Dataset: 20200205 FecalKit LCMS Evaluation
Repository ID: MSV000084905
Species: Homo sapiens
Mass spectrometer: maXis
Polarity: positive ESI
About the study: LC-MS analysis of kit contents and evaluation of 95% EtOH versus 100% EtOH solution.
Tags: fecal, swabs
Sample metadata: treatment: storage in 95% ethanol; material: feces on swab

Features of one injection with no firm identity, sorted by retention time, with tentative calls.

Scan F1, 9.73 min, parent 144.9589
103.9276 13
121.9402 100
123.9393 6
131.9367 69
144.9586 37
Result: Likely inorganic or metal-containing ion. (p = 0.80)

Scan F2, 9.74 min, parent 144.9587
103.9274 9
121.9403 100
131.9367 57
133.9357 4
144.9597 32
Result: Likely inorganic or metal-containing ion. (p = 0.80)

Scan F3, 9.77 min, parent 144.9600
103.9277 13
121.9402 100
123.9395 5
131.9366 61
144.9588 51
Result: Likely inorganic or metal-containing ion. (p = 0.80)

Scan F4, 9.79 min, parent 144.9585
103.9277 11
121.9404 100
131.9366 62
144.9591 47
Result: Likely inorganic or metal-containing ion. (p = 0.80)

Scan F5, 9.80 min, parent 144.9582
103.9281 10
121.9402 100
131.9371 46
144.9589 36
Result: Likely inorganic or metal-containing ion. (p = 0.80)

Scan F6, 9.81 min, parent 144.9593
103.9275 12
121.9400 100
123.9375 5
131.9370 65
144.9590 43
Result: Likely inorganic or metal-containing ion. (p = 0.80)

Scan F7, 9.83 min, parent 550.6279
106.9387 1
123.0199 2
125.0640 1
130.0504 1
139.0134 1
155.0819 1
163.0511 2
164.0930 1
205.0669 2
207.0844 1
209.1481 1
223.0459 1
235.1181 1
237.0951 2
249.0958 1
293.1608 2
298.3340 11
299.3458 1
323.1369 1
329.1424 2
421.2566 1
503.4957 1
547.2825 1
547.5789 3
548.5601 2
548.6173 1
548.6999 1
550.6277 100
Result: Small ions: 139.0134 C5H3N2O3+, 130.0504 C5H8NO3+. No formula scored well. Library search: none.

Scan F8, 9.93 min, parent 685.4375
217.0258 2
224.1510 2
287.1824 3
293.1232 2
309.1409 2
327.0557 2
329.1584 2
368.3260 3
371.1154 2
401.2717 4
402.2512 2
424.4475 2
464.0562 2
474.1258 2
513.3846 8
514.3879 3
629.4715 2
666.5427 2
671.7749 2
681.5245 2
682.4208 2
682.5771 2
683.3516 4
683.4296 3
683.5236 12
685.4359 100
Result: Composition C42H63NaO4P+; not identified further. This ion alone may not settle the call.

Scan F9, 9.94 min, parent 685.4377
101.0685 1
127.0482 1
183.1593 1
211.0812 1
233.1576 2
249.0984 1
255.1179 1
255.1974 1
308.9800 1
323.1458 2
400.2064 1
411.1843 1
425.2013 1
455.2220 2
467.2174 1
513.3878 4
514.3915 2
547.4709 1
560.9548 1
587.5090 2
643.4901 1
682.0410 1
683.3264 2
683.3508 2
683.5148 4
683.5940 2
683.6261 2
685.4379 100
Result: Composition C42H63NaO4P+; not identified further. This ion alone may not settle the call.

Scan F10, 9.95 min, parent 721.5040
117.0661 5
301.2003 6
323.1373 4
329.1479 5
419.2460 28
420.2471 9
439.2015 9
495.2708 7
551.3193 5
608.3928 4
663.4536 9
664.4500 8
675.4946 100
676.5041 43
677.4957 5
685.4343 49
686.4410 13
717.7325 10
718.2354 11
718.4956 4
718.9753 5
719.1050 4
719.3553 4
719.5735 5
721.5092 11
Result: Mass differences fit CH2O2 to 675.4946. Small ions: 117.0661 C4H9N2O2+. No formula scored well. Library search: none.

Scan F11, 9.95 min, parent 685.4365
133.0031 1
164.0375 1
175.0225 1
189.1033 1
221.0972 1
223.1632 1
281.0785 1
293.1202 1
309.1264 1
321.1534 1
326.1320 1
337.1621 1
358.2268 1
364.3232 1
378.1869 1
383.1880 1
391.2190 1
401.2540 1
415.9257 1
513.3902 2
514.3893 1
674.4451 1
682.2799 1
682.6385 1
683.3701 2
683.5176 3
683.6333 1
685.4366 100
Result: Composition C42H63NaO4P+; not identified further. This ion alone may not settle the call.

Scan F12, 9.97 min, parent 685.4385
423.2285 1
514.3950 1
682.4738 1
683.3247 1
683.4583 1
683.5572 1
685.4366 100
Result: Composition C42H63NaO4P+; not identified further. This ion alone may not settle the call.

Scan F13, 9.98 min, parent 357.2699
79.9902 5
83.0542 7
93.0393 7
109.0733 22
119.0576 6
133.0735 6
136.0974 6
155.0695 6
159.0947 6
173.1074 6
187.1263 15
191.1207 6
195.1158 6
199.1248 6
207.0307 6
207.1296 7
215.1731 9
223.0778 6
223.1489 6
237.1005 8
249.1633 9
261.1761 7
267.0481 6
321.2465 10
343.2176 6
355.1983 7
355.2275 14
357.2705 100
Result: Mass differences fit 2 H2O to 321.2465. Small ions: 136.0974 C5H14NO3+. No formula scored well. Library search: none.

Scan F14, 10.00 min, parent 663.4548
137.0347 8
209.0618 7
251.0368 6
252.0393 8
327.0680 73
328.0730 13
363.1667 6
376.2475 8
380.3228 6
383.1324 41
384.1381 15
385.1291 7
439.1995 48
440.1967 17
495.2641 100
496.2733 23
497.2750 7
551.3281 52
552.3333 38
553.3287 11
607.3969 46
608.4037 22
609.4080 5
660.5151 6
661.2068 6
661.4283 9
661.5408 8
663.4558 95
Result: [M+H]+ of C42H63O4P; a weak lead is Tris(2,4-di-tert-butylphenyl)phosphate, CC(C)(C)c1ccc(OP(=O)(Oc2ccc(C(C)(C)C)cc2C(C)(C)C)Oc2ccc(C(C)(C)C)cc2C(C)(C)C)c(C(C)(C)C)c1 or something close to it.

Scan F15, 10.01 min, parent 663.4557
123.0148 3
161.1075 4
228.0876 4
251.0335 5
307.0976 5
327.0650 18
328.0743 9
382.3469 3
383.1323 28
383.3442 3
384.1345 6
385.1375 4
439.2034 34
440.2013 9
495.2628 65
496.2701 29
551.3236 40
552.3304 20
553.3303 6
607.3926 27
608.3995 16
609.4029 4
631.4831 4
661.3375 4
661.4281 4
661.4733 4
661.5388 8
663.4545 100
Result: Likely Tris(2,4-di-tert-butylphenyl)phosphate, CC(C)(C)c1ccc(OP(=O)(Oc2ccc(C(C)(C)C)cc2C(C)(C)C)Oc2ccc(C(C)(C)C)cc2C(C)(C)C)c(C(C)(C)C)c1 (C42H63O4P, [M+H]+).

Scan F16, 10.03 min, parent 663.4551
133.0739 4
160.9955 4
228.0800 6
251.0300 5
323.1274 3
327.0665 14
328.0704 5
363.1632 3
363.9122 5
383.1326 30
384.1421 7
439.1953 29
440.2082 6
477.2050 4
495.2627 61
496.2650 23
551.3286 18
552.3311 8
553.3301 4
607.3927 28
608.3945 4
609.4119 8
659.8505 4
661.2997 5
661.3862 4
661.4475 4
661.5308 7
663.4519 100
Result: Composition C42H64O4P+; not identified further.

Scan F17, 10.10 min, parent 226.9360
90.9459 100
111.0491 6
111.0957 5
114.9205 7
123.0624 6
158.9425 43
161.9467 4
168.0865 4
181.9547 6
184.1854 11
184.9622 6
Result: Likely inorganic or metal-containing ion. (p = 0.80)

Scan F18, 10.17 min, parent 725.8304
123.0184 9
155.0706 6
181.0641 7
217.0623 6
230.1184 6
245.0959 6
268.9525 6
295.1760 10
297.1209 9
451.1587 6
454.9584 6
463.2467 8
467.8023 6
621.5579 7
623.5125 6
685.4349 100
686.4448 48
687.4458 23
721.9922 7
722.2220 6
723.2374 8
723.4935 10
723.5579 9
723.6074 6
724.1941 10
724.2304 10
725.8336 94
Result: Small ions: 155.0706 C8H11O3+, 123.0184 C5H3N2O2+. No formula scored well. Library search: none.

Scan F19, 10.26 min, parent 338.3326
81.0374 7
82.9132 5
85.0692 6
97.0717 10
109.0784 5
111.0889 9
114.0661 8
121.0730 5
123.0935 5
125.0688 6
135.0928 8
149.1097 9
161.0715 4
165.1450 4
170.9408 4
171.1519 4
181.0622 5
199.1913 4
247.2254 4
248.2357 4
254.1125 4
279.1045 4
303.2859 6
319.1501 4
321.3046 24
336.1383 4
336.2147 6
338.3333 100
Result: Mass differences fit NH3 to 321.3046. Small ions: 114.0661 C4H8N3O+. No formula scored well. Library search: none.

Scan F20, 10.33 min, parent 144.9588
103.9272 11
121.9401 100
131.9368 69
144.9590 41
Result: Likely inorganic or metal-containing ion. (p = 0.80)

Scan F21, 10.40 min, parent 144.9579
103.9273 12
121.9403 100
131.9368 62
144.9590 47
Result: Likely inorganic or metal-containing ion. (p = 0.80)
